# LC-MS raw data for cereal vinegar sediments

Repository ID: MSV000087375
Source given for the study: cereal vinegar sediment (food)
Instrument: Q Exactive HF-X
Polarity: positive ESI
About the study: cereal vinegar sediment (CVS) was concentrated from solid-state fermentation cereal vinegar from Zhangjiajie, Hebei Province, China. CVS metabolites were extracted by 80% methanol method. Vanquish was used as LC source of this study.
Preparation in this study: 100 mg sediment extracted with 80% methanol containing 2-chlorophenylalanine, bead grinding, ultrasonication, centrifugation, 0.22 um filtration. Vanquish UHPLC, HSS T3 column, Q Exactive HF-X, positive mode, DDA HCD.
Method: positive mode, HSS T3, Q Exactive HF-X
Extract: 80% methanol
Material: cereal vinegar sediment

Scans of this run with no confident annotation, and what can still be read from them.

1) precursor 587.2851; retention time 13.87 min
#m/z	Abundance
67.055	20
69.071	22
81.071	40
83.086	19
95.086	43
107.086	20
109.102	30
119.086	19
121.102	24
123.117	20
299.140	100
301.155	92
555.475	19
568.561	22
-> By mass alone: 123.117 C9H15+, 121.102 C9H13+, 119.086 C9H11+, 109.102 C8H13+, 107.086 C8H11+, 95.086 C7H11+, 83.086 C6H11+, 81.071 C6H9+, 69.071 C5H9+, 67.055 C5H7+.

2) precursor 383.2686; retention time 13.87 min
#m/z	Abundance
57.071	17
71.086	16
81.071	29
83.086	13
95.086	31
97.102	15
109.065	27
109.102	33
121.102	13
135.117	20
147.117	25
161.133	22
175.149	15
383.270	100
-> By mass alone: 161.133 C12H17+, 147.117 C11H15+, 135.117 C10H15+, 121.102 C9H13+, 109.102 C8H13+, 109.065 C7H9O+, 97.102 C7H13+, 95.086 C7H11+, 83.086 C6H11+, 71.086 C5H11+, 57.071 C4H9+.

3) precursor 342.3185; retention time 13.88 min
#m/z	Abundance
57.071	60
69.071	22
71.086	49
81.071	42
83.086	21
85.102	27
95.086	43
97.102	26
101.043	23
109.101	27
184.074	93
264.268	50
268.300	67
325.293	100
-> Mass differences fit NH3 to 325.293. By mass alone: 109.101 C8H13+, 97.102 C7H13+, 95.086 C7H11+, 85.102 C6H13+, 83.086 C6H11+, 81.071 C6H9+, 71.086 C5H11+.
